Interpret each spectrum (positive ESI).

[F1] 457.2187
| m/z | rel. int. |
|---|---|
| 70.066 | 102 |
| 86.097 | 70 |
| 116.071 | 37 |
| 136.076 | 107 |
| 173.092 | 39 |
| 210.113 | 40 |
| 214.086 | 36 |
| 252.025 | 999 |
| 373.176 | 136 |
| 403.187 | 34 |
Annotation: Tentative composition C21H33N2O9+. This scan alone may not settle the call. It comes off at 112 s.

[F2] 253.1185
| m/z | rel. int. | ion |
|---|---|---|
| 162.055 | 999 | C9H8NO2+ loss of C3H9NO2 |
| 163.058 | 111 |  |
| 190.050 | 307 | C10H8NO3+ loss of C2H9NO |
| 191.053 | 40 |  |
| 208.061 | 477 | C10H10NO4+ loss of C2H7N |
| 209.064 | 53 |  |
Annotation: Likely formula C12H13NO4 ([M+NH4]+, ion C12H17N2O4+). Estimated probability 0.86. It comes off at 113 s.

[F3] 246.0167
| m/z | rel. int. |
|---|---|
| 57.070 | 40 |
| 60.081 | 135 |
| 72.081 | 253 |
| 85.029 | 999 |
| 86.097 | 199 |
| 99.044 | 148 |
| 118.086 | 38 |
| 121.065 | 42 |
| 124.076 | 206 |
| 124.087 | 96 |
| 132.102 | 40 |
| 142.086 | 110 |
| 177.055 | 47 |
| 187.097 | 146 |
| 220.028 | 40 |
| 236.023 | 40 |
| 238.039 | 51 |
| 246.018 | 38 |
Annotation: Fragments with one fitting formula: 99.044 C5H7O2+, 85.029 C4H5O2+. Possible markers: 85.029 (the acylcarnitine marker). Candidate ion formulas, none certain: C8H9NO6P+, score 0.26. It comes off at 113 s.

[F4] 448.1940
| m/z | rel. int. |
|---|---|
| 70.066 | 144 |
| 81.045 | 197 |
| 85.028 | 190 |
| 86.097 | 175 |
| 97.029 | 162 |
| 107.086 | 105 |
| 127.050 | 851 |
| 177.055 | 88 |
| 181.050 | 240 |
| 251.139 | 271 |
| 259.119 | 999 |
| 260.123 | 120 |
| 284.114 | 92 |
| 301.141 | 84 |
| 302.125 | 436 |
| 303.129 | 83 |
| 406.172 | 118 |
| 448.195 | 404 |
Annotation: Fragments with one fitting formula: 127.050 C5H7N2O2+, 107.086 C8H11+, 97.029 C5H5O2+, 86.097 C5H12N+, 85.028 C4H5O2+, 81.045 C4H5N2+, 70.066 C4H8N+. Possible markers: 86.097 (leucine or isoleucine immonium). Candidate ion formulas, none certain: C19H26N7O6+, score 0.20. It comes off at 114 s.

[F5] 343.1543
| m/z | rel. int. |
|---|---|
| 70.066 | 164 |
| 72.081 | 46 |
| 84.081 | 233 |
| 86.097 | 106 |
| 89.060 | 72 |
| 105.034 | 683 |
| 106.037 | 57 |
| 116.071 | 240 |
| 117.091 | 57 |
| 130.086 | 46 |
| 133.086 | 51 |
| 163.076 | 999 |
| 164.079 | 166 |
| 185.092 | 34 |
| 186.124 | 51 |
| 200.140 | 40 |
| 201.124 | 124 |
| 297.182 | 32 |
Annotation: Fragments with one fitting formula: 133.086 C6H13O3+, 117.091 C6H13O2+, 116.071 C5H10NO2+, 89.060 C4H9O2+, 86.097 C5H12N+, 84.081 C5H10N+, 70.066 C4H8N+. Possible markers: 84.081 (lysine or pipecolate immonium), 70.066 (proline immonium). It comes off at 115 s.

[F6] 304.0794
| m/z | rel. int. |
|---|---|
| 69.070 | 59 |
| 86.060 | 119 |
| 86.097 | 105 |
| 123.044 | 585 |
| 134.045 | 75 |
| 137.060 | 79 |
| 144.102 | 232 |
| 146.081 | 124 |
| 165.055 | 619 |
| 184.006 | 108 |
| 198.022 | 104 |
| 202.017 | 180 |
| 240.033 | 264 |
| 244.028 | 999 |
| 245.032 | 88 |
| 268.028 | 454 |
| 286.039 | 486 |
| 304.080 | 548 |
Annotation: Tentative composition C13H15NNaO6+. Another ion of the same compound would help confirm this. Some main peaks are unassigned, so the spectrum may be mixed. It comes off at 116 s.

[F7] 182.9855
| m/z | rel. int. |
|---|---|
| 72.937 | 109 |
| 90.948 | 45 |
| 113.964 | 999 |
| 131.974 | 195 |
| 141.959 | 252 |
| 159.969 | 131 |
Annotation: Reads as inorganic or metal-containing ion. Estimated probability 0.80. It comes off at 117 s.

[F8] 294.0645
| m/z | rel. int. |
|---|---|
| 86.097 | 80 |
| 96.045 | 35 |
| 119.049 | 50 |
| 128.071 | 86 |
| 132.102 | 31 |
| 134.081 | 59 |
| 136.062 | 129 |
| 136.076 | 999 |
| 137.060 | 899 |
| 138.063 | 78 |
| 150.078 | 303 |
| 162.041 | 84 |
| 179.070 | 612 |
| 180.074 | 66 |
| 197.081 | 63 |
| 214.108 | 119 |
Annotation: Neutral losses: SO3 to 214.108. Fragments with one fitting formula: 162.041 C6H4N5O+, 150.078 C6H8N5+, 137.060 C8H9O2+, 136.076 C8H10NO+, 136.062 C5H6N5+, 134.081 C5H12NO3+, 128.071 C6H10NO2+, 86.097 C5H12N+. Possible markers: 136.076 (tyrosine immonium). Candidate ion formulas, none certain: C10H16NO7S+, score 0.14. It comes off at 117 s.

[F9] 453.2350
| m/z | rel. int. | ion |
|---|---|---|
| 70.066 | 75 | C4H8N+ |
| 72.081 | 37 | C4H10N+ |
| 84.081 | 117 | C5H10N+ |
| 86.097 | 79 | C5H12N+ |
| 110.097 | 29 | C7H12N+ |
| 116.071 | 25 | C5H10NO2+ |
| 130.087 | 31 | C6H12NO2+ |
| 177.102 | 134 | C10H13N2O+ |
| 282.145 | 35 | C13H20N3O4+ |
| 304.203 | 118 | C17H26N3O2+ |
| 305.206 | 33 |  |
| 348.192 | 226 | C18H26N3O4+ |
| 349.195 | 55 |  |
| 365.220 | 29 | C20H31NO5+• |
| 366.202 | 34 | C18H28N3O5+ loss of C3H5NO2 |
| 367.234 | 31 | C18H31N4O4+ loss of C3H2O3 |
| 411.223 | 86 | C19H31N4O6+ loss of C2H2O |
| 453.235 | 999 | precursor |
Annotation: Tentative composition C21H33N4O7+. Estimated probability 0.61. It comes off at 118 s.

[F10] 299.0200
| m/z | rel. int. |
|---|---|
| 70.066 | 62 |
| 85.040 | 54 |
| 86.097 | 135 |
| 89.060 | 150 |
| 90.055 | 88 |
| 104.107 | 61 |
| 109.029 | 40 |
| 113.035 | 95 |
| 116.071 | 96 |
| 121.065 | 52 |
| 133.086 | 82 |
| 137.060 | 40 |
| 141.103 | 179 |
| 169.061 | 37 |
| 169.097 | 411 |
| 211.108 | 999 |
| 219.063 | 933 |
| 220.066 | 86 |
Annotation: Neutral losses: SO3 to 219.063. Fragments with one fitting formula: 116.071 C5H10NO2+, 113.035 C4H5N2O2+, 90.055 C3H8NO2+, 89.060 C4H9O2+, 86.097 C5H12N+, 85.040 C3H5N2O+, 70.066 C4H8N+. It comes off at 118 s.

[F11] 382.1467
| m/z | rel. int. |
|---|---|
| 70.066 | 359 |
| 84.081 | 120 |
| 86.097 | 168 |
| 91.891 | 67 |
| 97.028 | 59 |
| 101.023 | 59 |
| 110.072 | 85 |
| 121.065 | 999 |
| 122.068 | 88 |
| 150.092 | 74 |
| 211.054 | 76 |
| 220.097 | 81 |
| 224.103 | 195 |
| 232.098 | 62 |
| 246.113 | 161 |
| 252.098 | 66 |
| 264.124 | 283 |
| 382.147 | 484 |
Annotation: Fragments with one fitting formula: 150.092 C9H12NO+, 121.065 C8H9O+, 110.072 C5H8N3+, 101.023 C4H5O3+, 97.028 C5H5O2+, 86.097 C5H12N+, 84.081 C5H10N+, 70.066 C4H8N+. Possible markers: 86.097 (leucine or isoleucine immonium), 70.066 (proline immonium). It comes off at 120 s.

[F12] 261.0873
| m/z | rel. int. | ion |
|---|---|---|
| 69.034 | 95 | C4H5O+ |
| 70.065 | 80 | C4H8N+ |
| 72.081 | 54 |  |
| 74.024 | 122 | C2H4NO2+ |
| 86.097 | 236 |  |
| 116.071 | 325 |  |
| 120.081 | 272 | C8H10N+ |
| 129.055 | 75 | C6H9O3+ |
| 132.102 | 94 |  |
| 145.076 | 345 | C9H9N2+ |
| 146.060 | 89 | C9H8NO+ |
| 157.076 | 114 | C10H9N2+ |
| 169.086 | 61 |  |
| 170.060 | 539 | C11H8NO+ loss of C2H5NO3 |
| 171.064 | 75 |  |
| 175.087 | 54 | C10H11N2O+ loss of C3H2O3 |
| 188.071 | 999 | C11H10NO2+ loss of C2H3NO2 |
| 189.074 | 143 |  |
Annotation: Tentatively O=C(O)C1Cc2c([nH]c3ccccc23)C(C(=O)O)N1 (C13H12N2O4, [M+H]+). Estimated probability 0.52. It comes off at 121 s.
Possible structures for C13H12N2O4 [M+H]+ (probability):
- O=C(O)C1Cc2c([nH]c3ccccc23)C(C(=O)O)N1 (0.52)
- O=CC(=O)NC(Cc1c[nH]c2ccccc12)C(=O)O (in silico) (0.03)
- none of these (0.45)

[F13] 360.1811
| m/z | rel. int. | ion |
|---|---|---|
| 70.066 | 36 |  |
| 72.081 | 42 |  |
| 86.097 | 91 |  |
| 87.044 | 39 |  |
| 105.034 | 357 | C7H5O+ |
| 153.055 | 34 |  |
| 158.097 | 51 | C11H12N+ |
| 163.076 | 999 | C10H11O2+ |
| 164.079 | 102 |  |
| 177.055 | 64 | C10H9O3+ |
| 181.050 | 406 | C9H9O4+ |
| 185.081 | 88 | C9H13O4+ |
Annotation: Tentatively Di(propylene glycol) dibenzoate, CC(COCC(C)OC(=O)c1ccccc1)OC(=O)c1ccccc1 (C20H22O5, [M+NH4]+). Estimated probability 0.58. It comes off at 121 s.
Possible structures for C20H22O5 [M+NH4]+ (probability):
- Di(propylene glycol) dibenzoate, CC(COCC(C)OC(=O)c1ccccc1)OC(=O)c1ccccc1 (0.58)
- 3-(3-benzoyloxypropoxy)propyl benzoate, O=C(OCCCOCCCOC(=O)c1ccccc1)c1ccccc1 (0.11)
- 2-(2-benzoyloxypropoxy)propyl benzoate, CC(COC(=O)c1ccccc1)OCC(C)OC(=O)c1ccccc1 (0.11)
- none of these (0.20)

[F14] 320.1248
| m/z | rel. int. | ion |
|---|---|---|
| 70.029 | 276 | C3H4NO+ |
| 102.055 | 128 | C4H8NO2+ |
| 127.098 | 98 |  |
| 130.065 | 126 | C9H8N+ |
| 132.081 | 155 | C9H10N+ |
| 143.045 | 220 | C5H7N2O3+ |
| 146.060 | 768 | C9H8NO+ |
| 159.092 | 310 | C10H11N2+ |
| 174.055 | 145 | C10H8NO2+ |
| 177.055 | 123 | C10H9O3+ |
| 188.071 | 999 | C11H10NO2+ |
| 189.074 | 114 |  |
| 192.066 | 81 | C10H10NO3+ |
| 205.098 | 291 | C11H13N2O2+ |
| 274.119 | 334 | C14H16N3O3+ loss of CH2O2 |
| 275.103 | 104 | C14H15N2O4+ loss of CH3NO |
| 303.146 | 187 |  |
| 320.125 | 172 | precursor |
Annotation: [M+H]+ of C15H17N3O5; a weak lead is NC(CC(=O)NC(Cc1c[nH]c2ccccc12)C(=O)O)C(=O)O or something close to it. Likely class: Carboxylic acids and derivatives. Estimated probability 0.52. It comes off at 121 s.
Possible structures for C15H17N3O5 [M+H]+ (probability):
- NC(CC(=O)NC(Cc1c[nH]c2ccccc12)C(=O)O)C(=O)O (0.40)
- aspartyltryptophan, NC(CC(=O)O)C(=O)NC(Cc1c[nH]c2ccccc12)C(=O)O (0.21)
- none of these (0.39)

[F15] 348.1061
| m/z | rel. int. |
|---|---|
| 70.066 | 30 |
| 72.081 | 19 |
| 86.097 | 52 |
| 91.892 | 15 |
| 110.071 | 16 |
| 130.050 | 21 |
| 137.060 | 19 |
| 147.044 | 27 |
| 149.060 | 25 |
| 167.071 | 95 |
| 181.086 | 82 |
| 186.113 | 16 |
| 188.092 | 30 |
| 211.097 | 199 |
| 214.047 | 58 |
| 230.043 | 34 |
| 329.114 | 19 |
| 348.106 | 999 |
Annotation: Fragments with one fitting formula: 167.071 C9H11O3+, 137.060 C8H9O2+, 130.050 C5H8NO3+, 110.071 C5H8N3+, 86.097 C5H12N+, 72.081 C4H10N+, 70.066 C4H8N+. Possible markers: 86.097 (leucine or isoleucine immonium). Candidate ion formulas, none certain: C10H23NO10P+, score 0.42; C15H19NNaO7+, score 0.13. It comes off at 122 s.

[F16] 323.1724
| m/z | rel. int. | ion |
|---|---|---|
| 70.066 | 131 | C4H8N+ |
| 72.081 | 73 | C4H10N+ |
| 114.103 | 144 | C5H12N3+ |
| 129.114 | 84 | C5H13N4+ |
| 136.076 | 123 | C8H10NO+ |
| 145.029 | 186 | C9H5O2+ |
| 146.060 | 82 | C9H8NO+ |
| 147.124 | 70 | C5H15N4O+ |
| 161.024 | 120 | C9H5O3+ |
| 162.055 | 194 | C9H8NO2+ |
| 177.055 | 999 | C10H9O3+ |
| 178.058 | 117 |  |
| 193.050 | 500 | C10H9O4+ |
| 203.068 | 70 |  |
| 264.124 | 85 | C14H18NO4+ loss of CH5N3 |
| 305.162 | 151 | C15H21N4O3+ loss of H2O |
| 306.145 | 86 | C15H20N3O4+ loss of NH3 |
| 323.172 | 877 | precursor |
Annotation: Likely formula C15H22N4O4 ([M+H]+, ion C15H23N4O4+). Likely class: Cinnamic acids and derivatives. Estimated probability 0.89. It comes off at 122 s.

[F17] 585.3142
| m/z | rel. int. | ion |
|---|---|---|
| 70.066 | 795 | C4H8N+ |
| 86.097 | 205 | C5H12N+ |
| 98.060 | 621 | C5H8NO+ |
| 116.071 | 157 | C5H10NO2+ |
| 126.055 | 341 | C6H8NO2+ |
| 164.107 | 247 | C10H14NO+ |
| 194.118 | 543 | C11H16NO2+ |
| 212.128 | 462 | C11H18NO3+ |
| 213.124 | 986 | C10H17N2O3+ |
| 230.139 | 999 | C11H20NO4+ |
| 231.142 | 130 |  |
| 248.150 | 218 | C11H22NO5+ |
| 261.160 | 391 | C15H21N2O2+ |
| 291.171 | 504 | C16H23N2O3+ |
| 309.181 | 749 | C16H25N2O4+ |
| 310.175 | 387 |  |
| 337.176 | 120 | C17H25N2O5+ |
| 355.188 | 153 | C17H27N2O6+ |
Annotation: Likely formula C27H44N4O10 ([M+H]+, ion C27H45N4O10+). Estimated probability 0.84. It comes off at 122 s.
Possible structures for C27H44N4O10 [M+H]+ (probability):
- CC(C)CC(NCC(=O)C(O)C(O)C(O)CO)C(=O)N1CCCC1C(=O)N1CCCC1C(=O)N1CCCC1C(=O)O (in silico) (0.11)
- CCC(C)C(NCC(=O)C(O)C(O)C(O)CO)C(=O)N1CCCC1C(=O)N1CCCC1C(=O)N1CCCC1C(=O)O (in silico) (0.03)
- none of these (0.86)

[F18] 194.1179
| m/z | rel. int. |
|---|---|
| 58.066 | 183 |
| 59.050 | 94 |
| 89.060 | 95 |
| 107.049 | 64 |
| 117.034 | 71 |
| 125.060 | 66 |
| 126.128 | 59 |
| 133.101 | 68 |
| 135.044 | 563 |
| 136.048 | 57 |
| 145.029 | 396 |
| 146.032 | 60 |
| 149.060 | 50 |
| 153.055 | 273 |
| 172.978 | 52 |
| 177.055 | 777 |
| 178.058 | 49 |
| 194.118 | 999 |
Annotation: Tentative composition C11H16NO2+. It comes off at 123 s.

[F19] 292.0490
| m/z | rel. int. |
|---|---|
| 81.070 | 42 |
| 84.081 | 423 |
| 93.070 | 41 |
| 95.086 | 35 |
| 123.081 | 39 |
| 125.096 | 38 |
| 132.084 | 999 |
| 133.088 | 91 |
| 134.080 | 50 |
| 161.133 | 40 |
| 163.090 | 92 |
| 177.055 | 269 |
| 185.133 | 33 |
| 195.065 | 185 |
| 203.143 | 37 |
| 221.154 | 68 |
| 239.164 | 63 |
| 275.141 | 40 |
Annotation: Tentative composition C10H14NO7S+. It comes off at 127 s.

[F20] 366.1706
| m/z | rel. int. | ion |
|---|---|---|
| 70.066 | 49 | C4H8N+ |
| 83.049 | 142 | C5H7O+ |
| 84.081 | 135 | C5H10N+ |
| 86.097 | 62 | C5H12N+ |
| 93.070 | 75 | C7H9+ |
| 120.081 | 45 | C8H10N+ |
| 121.065 | 999 | C8H9O+ |
| 122.068 | 86 |  |
| 157.086 | 42 | C8H13O3+ |
| 162.055 | 52 | C9H8NO2+ |
| 173.092 | 55 |  |
| 186.092 | 52 | C12H12NO+ |
| 221.129 | 77 |  |
| 246.113 | 507 | C14H16NO3+ |
| 247.116 | 62 |  |
| 281.150 | 79 |  |
| 305.142 | 48 |  |
| 366.170 | 843 | precursor |
Annotation: Tentative composition C22H24NO4+. This scan alone may not settle the call. Estimated probability 0.76. It comes off at 128 s.

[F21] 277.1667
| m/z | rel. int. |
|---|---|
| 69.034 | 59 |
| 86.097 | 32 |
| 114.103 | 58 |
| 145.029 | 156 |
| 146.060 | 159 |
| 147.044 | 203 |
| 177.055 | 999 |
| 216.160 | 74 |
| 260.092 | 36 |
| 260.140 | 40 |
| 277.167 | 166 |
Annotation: The ion is C14H21N4O2+. This scan alone may not settle the call. It comes off at 128 s.

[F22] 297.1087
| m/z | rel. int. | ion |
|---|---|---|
| 71.050 | 32 |  |
| 80.050 | 40 |  |
| 108.045 | 47 | C6H6NO+ |
| 120.081 | 43 | C8H10N+ |
| 123.055 | 130 | C6H7N2O+ |
| 125.035 | 109 | C5H5N2O2+ |
| 148.040 | 96 | C8H6NO2+ |
| 151.050 | 233 | C7H7N2O2+ |
| 162.103 | 32 |  |
| 163.051 | 37 |  |
| 166.050 | 58 | C8H8NO3+ |
| 167.045 | 33 |  |
| 179.045 | 999 | C8H7N2O3+ |
| 180.049 | 86 |  |
| 191.045 | 316 | C9H7N2O3+ |
| 192.049 | 33 |  |
| 209.056 | 138 | C9H9N2O4+ loss of C4H8O2 |
| 297.109 | 30 | precursor |
Annotation: Tentative composition C13H17N2O6+. Estimated probability 0.77. It comes off at 129 s.

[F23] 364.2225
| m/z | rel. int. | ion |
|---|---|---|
| 58.066 | 130 | C3H8N+ |
| 70.066 | 141 | C4H8N+ |
| 84.081 | 79 | C5H10N+ |
| 86.097 | 227 | C5H12N+ |
| 100.076 | 291 | C5H10NO+ |
| 109.101 | 188 | C8H13+ |
| 120.081 | 624 | C8H10N+ |
| 138.053 | 356 | C5H9NNaO2+ |
| 145.029 | 89 | C9H5O2+ |
| 157.134 | 125 | C8H17N2O+ |
| 166.087 | 167 | C9H12NO2+ |
| 177.055 | 423 | C10H9O3+ |
| 181.061 | 115 | C8H9N2O3+ |
| 188.176 | 81 | C9H22N3O+ |
| 199.071 | 256 | C8H11N2O4+ |
| 267.169 | 251 | C12H24N2NaO3+ loss of C5H7NO |
| 347.070 | 98 |  |
| 364.222 | 999 | precursor |
Annotation: Tentative composition C17H31N3NaO4+. This scan alone may not settle the call. Estimated probability 0.69. It comes off at 130 s.

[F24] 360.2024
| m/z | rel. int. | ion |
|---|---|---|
| 60.081 | 128 | C3H10N+ |
| 70.066 | 44 | C4H8N+ |
| 72.081 | 80 | C4H10N+ |
| 85.029 | 273 | C4H5O2+ |
| 86.097 | 156 | C5H12N+ |
| 105.034 | 272 | C7H5O+ |
| 109.101 | 999 | C8H13+ |
| 110.105 | 67 |  |
| 116.071 | 45 | C5H10NO2+ |
| 137.096 | 67 | C9H13O+ |
| 144.102 | 39 |  |
| 155.107 | 123 | C9H15O2+ |
| 163.076 | 759 | C10H11O2+ |
| 164.079 | 92 |  |
| 257.138 | 40 |  |
| 316.212 | 503 | C16H30NO5+ loss of CO2 |
| 317.216 | 80 |  |
| 360.203 | 99 | precursor |
Annotation: Likely formula C17H29NO7 ([M+H]+, ion C17H30NO7+). This scan alone may not settle the call. Estimated probability 0.77. It comes off at 131 s.

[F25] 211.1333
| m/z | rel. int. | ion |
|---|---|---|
| 69.070 | 127 | C5H9+ |
| 81.034 | 155 | C5H5O+ |
| 91.054 | 142 | C7H7+ |
| 93.070 | 123 | C7H9+ |
| 95.049 | 125 | C6H7O+ |
| 105.034 | 461 | C7H5O+ |
| 105.070 | 173 | C8H9+ |
| 133.101 | 786 | C10H13+ loss of C2H6O3 |
| 147.117 | 253 | C11H15+ loss of CH2O2 + H2O |
| 149.060 | 999 | C9H9O2+ loss of C3H10O |
| 151.112 | 408 | C10H15O+ loss of C2H4O2 |
| 154.142 | 121 |  |
| 155.071 | 149 | C8H11O3+ loss of C4H8 |
| 167.070 | 165 | C9H11O3+ loss of C3H8 |
| 175.112 | 135 | C12H15O+ loss of 2 H2O |
| 182.137 | 104 |  |
| 193.122 | 262 | C12H17O2+ loss of H2O |
| 211.133 | 198 | precursor |
Annotation: Tentatively Jasmonic acid, CCC=CCC1C(=O)CCC1CC(=O)O (C12H18O3, [M+H]+). Estimated probability 0.53. It comes off at 131 s.
Possible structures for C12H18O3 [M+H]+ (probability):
- Jasmonic acid, CCC=CCC1C(=O)CCC1CC(=O)O (0.53)
- none of these (0.47)

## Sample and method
Organism: Mus musculus
Instrument: Q Exactive
This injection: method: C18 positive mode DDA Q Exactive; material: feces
Dataset: Maternal Infant Mouse Antibiotics
Tags: antibiotics, milk
Repository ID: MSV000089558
